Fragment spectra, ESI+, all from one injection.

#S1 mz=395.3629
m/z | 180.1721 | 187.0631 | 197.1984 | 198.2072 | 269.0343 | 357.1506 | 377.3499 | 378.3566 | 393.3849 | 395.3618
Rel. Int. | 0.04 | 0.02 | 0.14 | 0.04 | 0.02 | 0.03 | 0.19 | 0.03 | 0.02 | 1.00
Ion formula probably C24H47N2O2+. This scan alone may not settle the call. Elutes at 344 s.

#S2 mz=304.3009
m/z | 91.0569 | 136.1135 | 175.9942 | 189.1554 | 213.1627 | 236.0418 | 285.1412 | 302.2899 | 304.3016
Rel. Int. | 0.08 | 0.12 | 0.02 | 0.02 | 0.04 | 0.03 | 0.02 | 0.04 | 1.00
Ion formula probably C21H38N+. Elutes at 319 s.

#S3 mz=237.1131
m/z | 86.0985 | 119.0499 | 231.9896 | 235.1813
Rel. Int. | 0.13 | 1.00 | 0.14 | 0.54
label | - | C8H7O+ | - | -
Ion C13H17O4+, likely [M+H]+ of C13H16O4; structure open. This scan alone may not settle the call. Estimated probability 0.75. Elutes at 331 s.

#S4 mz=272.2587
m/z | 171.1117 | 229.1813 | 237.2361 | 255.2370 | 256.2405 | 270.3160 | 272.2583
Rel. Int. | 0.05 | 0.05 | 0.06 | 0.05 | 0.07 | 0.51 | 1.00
Ion formula C16H34NO2+; adduct and structure open. This scan alone may not settle the call. Elutes at 366 s.

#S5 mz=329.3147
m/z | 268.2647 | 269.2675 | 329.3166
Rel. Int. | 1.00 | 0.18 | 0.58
label | C17H34NO+ loss of C2H7NO | - | C19H41N2O2+ (precursor)
Likely N,N-dimethyl-3-(tetradecanoylamino)propan-1-amine oxide, CCCCCCCCCCCCCC(=O)NCCC[N+](C)(C)[O-] or a close isomer (C19H40N2O2, [M+H]+). Estimated probability 0.74. Elutes at 319 s.
Candidates for C19H40N2O2 [M+H]+, with the chance of each: 74% N,N-dimethyl-3-(tetradecanoylamino)propan-1-amine oxide, CCCCCCCCCCCCCC(=O)NCCC[N+](C)(C)[O-]; 26% not listed

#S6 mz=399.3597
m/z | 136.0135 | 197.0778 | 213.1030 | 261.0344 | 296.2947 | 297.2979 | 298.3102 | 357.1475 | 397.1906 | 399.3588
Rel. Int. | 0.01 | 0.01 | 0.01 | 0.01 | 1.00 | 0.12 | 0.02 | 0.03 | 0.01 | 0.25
label | - | - | - | - | C19H38NO+ | - | - | - | - | C23H47N2O3+ (precursor)
Likely pendecamaine, CCCCCCCCCCCCCCCC(=O)NCCC[N+](C)(C)CC(=O)[O-] or a close isomer (C23H46N2O3, [M+H]+). Likely class: Carboxylic acids and derivatives. Estimated probability 0.80. Elutes at 351 s.
Candidates for C23H46N2O3 [M+H]+, with the chance of each: 80% pendecamaine, CCCCCCCCCCCCCCCC(=O)NCCC[N+](C)(C)CC(=O)[O-]; 20% not listed

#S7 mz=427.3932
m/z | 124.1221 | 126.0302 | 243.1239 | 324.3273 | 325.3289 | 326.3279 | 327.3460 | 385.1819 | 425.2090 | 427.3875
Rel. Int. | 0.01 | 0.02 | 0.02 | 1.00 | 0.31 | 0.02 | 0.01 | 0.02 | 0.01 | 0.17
label | - | - | - | C21H42NO+ | - | - | - | - | - | C25H51N2O3+ (precursor)
Tentatively carboxymethyl-dimethyl-[3-(octadecanoylamino)propyl]azanium, CCCCCCCCCCCCCCCCCC(=O)NCCC[N+](C)(C)CC(=O)[O-] or a related isomer (C25H50N2O3, [M+H]+). Estimated probability 0.61. Elutes at 384 s.
Candidates for C25H50N2O3 [M+H]+, with the chance of each: 61% carboxymethyl-dimethyl-[3-(octadecanoylamino)propyl]azanium, CCCCCCCCCCCCCCCCCC(=O)NCCC[N+](C)(C)CC(=O)[O-]; 4% CC(C)CCCCCCCCCCCCCCC(=O)NCCC[N+](C)(C)CC(=O)[O-]; 35% not listed

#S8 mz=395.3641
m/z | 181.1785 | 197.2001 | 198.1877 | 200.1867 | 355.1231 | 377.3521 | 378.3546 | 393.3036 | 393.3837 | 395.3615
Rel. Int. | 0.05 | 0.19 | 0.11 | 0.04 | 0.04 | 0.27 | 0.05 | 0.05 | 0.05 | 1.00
label | - | C12H25N2+ | - | - | - | C24H45N2O+ loss of H2O | - | - | - | C24H47N2O2+ (precursor)
Ion formula probably C24H47N2O2+. This scan alone may not settle the call. Estimated probability 0.76. Elutes at 344 s.
Candidates for C24H46N2O2 [M+H]+, with the chance of each: 25% 1,14-diazacyclohexacosane-2,15-dione, O=C1CCCCCCCCCCCNC(=O)CCCCCCCCCCCN1; 75% not listed

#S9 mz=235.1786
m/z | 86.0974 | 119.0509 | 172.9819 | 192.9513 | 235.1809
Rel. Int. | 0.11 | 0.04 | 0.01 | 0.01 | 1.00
label | C5H12N+ | - | - | - | C14H23N2O+ (precursor)
Ion formula probably C14H23N2O+. This scan alone may not settle the call. Estimated probability 0.68. Elutes at 332 s.

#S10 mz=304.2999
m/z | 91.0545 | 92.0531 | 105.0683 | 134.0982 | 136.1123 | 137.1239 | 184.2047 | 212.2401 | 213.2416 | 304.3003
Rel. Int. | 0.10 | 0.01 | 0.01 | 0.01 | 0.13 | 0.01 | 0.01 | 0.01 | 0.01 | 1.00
label | C7H7+ | - | - | - | C9H14N+ | - | C12H26N+ | - | - | C21H38N+ (precursor)
Ion formula probably C21H38N+. This scan alone may not settle the call. Estimated probability 0.72. Elutes at 323 s.

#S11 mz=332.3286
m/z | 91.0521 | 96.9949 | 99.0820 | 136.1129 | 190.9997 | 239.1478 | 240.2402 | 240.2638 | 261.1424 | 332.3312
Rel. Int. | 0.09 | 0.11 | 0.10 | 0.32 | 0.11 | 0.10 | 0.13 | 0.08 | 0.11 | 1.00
Ion formula probably C23H42N+. This scan alone may not settle the call. Elutes at 349 s.

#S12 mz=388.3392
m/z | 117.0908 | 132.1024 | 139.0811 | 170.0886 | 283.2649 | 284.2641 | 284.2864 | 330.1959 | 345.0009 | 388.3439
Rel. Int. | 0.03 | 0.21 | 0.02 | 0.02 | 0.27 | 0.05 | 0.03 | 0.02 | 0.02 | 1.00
label | C6H13O2+ | C6H14NO2+ | - | - | C18H35O2+ | - | - | - | - | C22H46NO4+ (precursor)
Ion formula probably C22H46NO4+. This scan alone may not settle the call. Estimated probability 0.77. Elutes at 356 s.

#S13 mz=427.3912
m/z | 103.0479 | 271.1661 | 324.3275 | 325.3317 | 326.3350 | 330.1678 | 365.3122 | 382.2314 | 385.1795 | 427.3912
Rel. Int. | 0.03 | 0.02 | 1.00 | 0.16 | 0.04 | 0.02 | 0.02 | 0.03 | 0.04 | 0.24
label | - | - | C21H42NO+ | - | - | - | - | - | - | C25H51N2O3+ (precursor)
Tentatively carboxymethyl-dimethyl-[3-(octadecanoylamino)propyl]azanium, CCCCCCCCCCCCCCCCCC(=O)NCCC[N+](C)(C)CC(=O)[O-] or a related isomer (C25H50N2O3, [M+H]+). Estimated probability 0.68. Elutes at 383 s.
Candidates for C25H50N2O3 [M+H]+, with the chance of each: 68% carboxymethyl-dimethyl-[3-(octadecanoylamino)propyl]azanium, CCCCCCCCCCCCCCCCCC(=O)NCCC[N+](C)(C)CC(=O)[O-]; 6% CC(C)CCCCCCCCCCCCCCC(=O)NCCC[N+](C)(C)CC(=O)[O-]; 26% not listed

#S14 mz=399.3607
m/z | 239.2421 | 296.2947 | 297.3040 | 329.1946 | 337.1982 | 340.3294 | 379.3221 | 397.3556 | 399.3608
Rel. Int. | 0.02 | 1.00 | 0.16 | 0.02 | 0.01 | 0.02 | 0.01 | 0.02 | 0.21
label | - | C19H38NO+ | - | - | - | - | - | - | -
Likely pendecamaine, CCCCCCCCCCCCCCCC(=O)NCCC[N+](C)(C)CC(=O)[O-] or a close isomer (C23H46N2O3, [M+H]+). Likely class: Carboxylic acids and derivatives. Estimated probability 0.80. Elutes at 351 s.
Candidates for C23H46N2O3 [M+H]+, with the chance of each: 80% pendecamaine, CCCCCCCCCCCCCCCC(=O)NCCC[N+](C)(C)CC(=O)[O-]; 20% not listed

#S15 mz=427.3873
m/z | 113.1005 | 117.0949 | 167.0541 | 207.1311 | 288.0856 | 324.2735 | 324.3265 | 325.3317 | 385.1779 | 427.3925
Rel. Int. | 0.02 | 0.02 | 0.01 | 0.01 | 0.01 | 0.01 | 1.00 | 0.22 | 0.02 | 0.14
label | - | - | - | - | - | - | C21H42NO+ | - | - | C25H51N2O3+ (precursor)
Tentatively carboxymethyl-dimethyl-[3-(octadecanoylamino)propyl]azanium, CCCCCCCCCCCCCCCCCC(=O)NCCC[N+](C)(C)CC(=O)[O-] or a related isomer (C25H50N2O3, [M+H]+). Estimated probability 0.65. Elutes at 384 s.
Candidates for C25H50N2O3 [M+H]+, with the chance of each: 65% carboxymethyl-dimethyl-[3-(octadecanoylamino)propyl]azanium, CCCCCCCCCCCCCCCCCC(=O)NCCC[N+](C)(C)CC(=O)[O-]; 35% not listed

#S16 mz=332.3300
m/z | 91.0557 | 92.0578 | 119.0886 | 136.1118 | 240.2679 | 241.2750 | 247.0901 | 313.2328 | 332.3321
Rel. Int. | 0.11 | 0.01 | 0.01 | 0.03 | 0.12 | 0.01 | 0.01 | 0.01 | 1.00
label | - | - | - | C9H14N+ | C16H34N+ loss of C7H8 | - | - | - | C23H42N+ (precursor)
Ion formula C23H42N+; adduct and structure open. This scan alone may not settle the call. Estimated probability 0.98. Elutes at 359 s.

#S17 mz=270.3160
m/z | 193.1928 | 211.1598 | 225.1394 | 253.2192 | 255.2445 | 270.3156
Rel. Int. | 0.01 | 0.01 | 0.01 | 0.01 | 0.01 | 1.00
Ion formula probably C18H40N+. Elutes at 364 s.

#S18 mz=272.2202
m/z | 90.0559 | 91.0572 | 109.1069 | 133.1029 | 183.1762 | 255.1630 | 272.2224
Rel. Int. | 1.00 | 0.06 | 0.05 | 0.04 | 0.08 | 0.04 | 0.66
label | C3H8NO2+ | - | - | - | - | - | C15H30NO3+ (precursor)
Ion C15H30NO3+, likely [M+H]+ of C15H29NO3; structure open. Likely class: Carboxylic acids and derivatives. This scan alone may not settle the call. Estimated probability 0.77. Elutes at 346 s.
Candidates for C15H29NO3 [M+H]+, with the chance of each: 24% N-Dodecanoyl-N-methylglycine, CCCCCCCCCCCC(=O)N(C)CC(=O)O; 4% 2-(dodecanoylamino)propanoic acid, CCCCCCCCCCCC(=O)NC(C)C(=O)O; 3% 3-(dodecanoylamino)propanoic acid, CCCCCCCCCCCC(=O)NCCC(=O)O; 69% not listed

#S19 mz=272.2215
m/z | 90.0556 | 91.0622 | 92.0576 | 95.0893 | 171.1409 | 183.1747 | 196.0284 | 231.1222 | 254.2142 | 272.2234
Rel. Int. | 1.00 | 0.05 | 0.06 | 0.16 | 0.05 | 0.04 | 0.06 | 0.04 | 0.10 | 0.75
label | C3H8NO2+ | - | - | - | - | C12H23O+ loss of C3H7NO2 | - | - | - | C15H30NO3+ (precursor)
Ion C15H30NO3+, likely [M+H]+ of C15H29NO3; structure open. Likely class: Carboxylic acids and derivatives. This scan alone may not settle the call. Estimated probability 0.87. Elutes at 347 s.
Candidates for C15H29NO3 [M+H]+, with the chance of each: 30% N-Dodecanoyl-N-methylglycine, CCCCCCCCCCCC(=O)N(C)CC(=O)O; 4% 2-(dodecanoylamino)propanoic acid, CCCCCCCCCCCC(=O)NC(C)C(=O)O; 66% not listed

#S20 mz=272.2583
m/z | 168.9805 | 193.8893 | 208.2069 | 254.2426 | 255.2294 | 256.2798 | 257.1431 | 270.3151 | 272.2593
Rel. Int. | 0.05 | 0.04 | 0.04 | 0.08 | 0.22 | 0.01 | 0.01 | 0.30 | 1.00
Ion formula C16H34NO2+; adduct and structure open. This scan alone may not settle the call. Elutes at 365 s.

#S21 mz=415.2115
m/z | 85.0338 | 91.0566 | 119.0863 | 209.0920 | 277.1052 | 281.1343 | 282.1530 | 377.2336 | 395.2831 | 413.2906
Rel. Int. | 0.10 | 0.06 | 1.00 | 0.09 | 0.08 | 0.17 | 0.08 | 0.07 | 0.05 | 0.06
label | - | - | C9H11+ | - | C15H17O5+ | C22H17+ | - | - | - | -
Ion C24H31O6+, likely [M+H]+ of C24H30O6; structure open. This scan alone may not settle the call. Estimated probability 0.76. Elutes at 314 s.

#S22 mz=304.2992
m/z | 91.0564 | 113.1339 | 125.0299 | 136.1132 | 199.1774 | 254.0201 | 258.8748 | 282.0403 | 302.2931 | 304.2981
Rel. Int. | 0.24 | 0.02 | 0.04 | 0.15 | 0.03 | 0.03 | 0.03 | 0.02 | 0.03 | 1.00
Ion formula probably C21H38N+. Elutes at 321 s.

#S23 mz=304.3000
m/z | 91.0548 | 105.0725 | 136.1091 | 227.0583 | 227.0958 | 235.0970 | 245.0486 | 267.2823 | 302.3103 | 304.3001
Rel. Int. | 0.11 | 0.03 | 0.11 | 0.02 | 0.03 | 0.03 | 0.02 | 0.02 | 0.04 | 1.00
Ion formula probably C21H38N+. This scan alone may not settle the call. Elutes at 320 s.

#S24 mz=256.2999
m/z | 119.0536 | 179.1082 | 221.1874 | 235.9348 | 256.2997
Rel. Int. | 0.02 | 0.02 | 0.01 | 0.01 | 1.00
Ion formula probably C17H38N+. Elutes at 336 s.

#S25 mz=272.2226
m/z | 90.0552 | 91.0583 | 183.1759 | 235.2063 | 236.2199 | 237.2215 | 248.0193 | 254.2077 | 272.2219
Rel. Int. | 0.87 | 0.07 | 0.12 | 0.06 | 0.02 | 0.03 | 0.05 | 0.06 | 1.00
label | C3H8NO2+ | - | - | - | - | - | - | - | C15H30NO3+ (precursor)
Ion C15H30NO3+, likely [M+H]+ of C15H29NO3; structure open. Likely class: Carboxylic acids and derivatives. This scan alone may not settle the call. Estimated probability 0.80. Elutes at 345 s.
Candidates for C15H29NO3 [M+H]+, with the chance of each: 26% N-Dodecanoyl-N-methylglycine, CCCCCCCCCCCC(=O)N(C)CC(=O)O; 4% 2-(dodecanoylamino)propanoic acid, CCCCCCCCCCCC(=O)NC(C)C(=O)O; 3% 3-(dodecanoylamino)propanoic acid, CCCCCCCCCCCC(=O)NCCC(=O)O; 67% not listed

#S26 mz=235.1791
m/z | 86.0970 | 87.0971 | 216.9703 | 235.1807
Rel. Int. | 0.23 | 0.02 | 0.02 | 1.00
label | C5H12N+ | - | - | C14H23N2O+ (precursor)
Ion C14H23N2O+, likely [M+H]+ of C14H22N2O; structure open. Estimated probability 0.80. Elutes at 350 s.

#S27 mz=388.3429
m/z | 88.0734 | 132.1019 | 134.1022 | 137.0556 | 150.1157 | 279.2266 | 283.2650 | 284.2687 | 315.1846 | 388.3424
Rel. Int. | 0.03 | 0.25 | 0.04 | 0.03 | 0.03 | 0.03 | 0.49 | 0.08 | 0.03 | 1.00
label | - | C6H14NO2+ | - | - | - | - | C18H35O2+ | - | - | C22H46NO4+ (precursor)
Ion formula probably C22H46NO4+. This scan alone may not settle the call. Estimated probability 0.77. Elutes at 358 s.

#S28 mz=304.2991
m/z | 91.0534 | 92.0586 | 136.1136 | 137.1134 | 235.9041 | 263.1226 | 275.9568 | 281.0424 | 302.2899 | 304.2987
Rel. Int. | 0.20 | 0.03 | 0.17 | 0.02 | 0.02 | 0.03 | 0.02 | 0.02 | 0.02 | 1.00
Ion formula probably C21H38N+. This scan alone may not settle the call. Elutes at 322 s.

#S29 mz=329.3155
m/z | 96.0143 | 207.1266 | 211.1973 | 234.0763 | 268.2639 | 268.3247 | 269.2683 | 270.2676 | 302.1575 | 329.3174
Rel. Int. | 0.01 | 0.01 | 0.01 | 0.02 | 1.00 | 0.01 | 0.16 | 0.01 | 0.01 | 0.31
label | - | - | - | - | C17H34NO+ loss of C2H7NO | - | - | - | - | C19H41N2O2+ (precursor)
Likely N,N-dimethyl-3-(tetradecanoylamino)propan-1-amine oxide, CCCCCCCCCCCCCC(=O)NCCC[N+](C)(C)[O-] or a close isomer (C19H40N2O2, [M+H]+). Estimated probability 0.74. Elutes at 317 s.
Candidates for C19H40N2O2 [M+H]+, with the chance of each: 74% N,N-dimethyl-3-(tetradecanoylamino)propan-1-amine oxide, CCCCCCCCCCCCCC(=O)NCCC[N+](C)(C)[O-]; 26% not listed

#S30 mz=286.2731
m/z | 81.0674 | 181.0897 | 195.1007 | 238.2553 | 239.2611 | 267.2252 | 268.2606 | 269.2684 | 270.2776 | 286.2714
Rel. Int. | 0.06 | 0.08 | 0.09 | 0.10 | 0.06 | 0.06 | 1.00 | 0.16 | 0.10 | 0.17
Ion formula C17H36NO2+; adduct and structure open. This scan alone may not settle the call. Elutes at 312 s.

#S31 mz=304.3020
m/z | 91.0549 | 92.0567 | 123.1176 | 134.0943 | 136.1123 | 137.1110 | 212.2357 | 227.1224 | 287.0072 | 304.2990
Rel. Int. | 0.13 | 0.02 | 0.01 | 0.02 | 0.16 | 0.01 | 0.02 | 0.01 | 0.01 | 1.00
label | C7H7+ | - | C9H15+ | - | C9H14N+ | - | C14H30N+ loss of C7H8 | - | - | C21H38N+ (precursor)
Ion C21H38N+, likely [M]+ of C21H38N; structure open. Likely class: Benzene and substituted derivatives. Estimated probability 0.88. Elutes at 322 s.
Candidates for C21H38N [M]+, with the chance of each: 30% Benzododecinium, CCCCCCCCCCCC[N+](C)(C)Cc1ccccc1; 5% benzyl-dodecan-2-yl-dimethylazanium, CCCCCCCCCCC(C)[N+](C)(C)Cc1ccccc1; 65% not listed

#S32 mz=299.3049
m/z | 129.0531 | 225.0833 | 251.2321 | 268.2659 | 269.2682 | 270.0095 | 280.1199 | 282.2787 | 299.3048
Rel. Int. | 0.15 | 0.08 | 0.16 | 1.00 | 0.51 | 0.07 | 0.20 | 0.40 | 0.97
Ion formula C18H39N2O+; adduct and structure open. This scan alone may not settle the call. Elutes at 315 s.

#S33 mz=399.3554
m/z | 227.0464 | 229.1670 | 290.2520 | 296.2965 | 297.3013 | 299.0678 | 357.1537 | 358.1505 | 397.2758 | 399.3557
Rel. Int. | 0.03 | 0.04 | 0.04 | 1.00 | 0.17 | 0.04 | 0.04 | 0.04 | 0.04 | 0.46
label | - | - | - | C19H38NO+ | - | - | - | - | - | C23H47N2O3+ (precursor)
Likely pendecamaine, CCCCCCCCCCCCCCCC(=O)NCCC[N+](C)(C)CC(=O)[O-] or a close isomer (C23H46N2O3, [M+H]+). Likely class: Carboxylic acids and derivatives. Estimated probability 0.79. Elutes at 349 s.
Candidates for C23H46N2O3 [M+H]+, with the chance of each: 79% pendecamaine, CCCCCCCCCCCCCCCC(=O)NCCC[N+](C)(C)CC(=O)[O-]; 21% not listed

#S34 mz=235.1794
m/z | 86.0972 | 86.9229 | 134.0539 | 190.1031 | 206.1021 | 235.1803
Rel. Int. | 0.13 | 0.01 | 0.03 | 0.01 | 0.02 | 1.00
label | C5H12N+ | - | - | - | - | C14H23N2O+ (precursor)
Ion C14H23N2O+, likely [M+H]+ of C14H22N2O; structure open. Estimated probability 0.83. Elutes at 324 s.

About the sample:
Sample origin: Homo sapiens
MS platform: maXis
Preparation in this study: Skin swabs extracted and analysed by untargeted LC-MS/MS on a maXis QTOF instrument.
Clinical group: psoriasis
Material: skin swab
Study: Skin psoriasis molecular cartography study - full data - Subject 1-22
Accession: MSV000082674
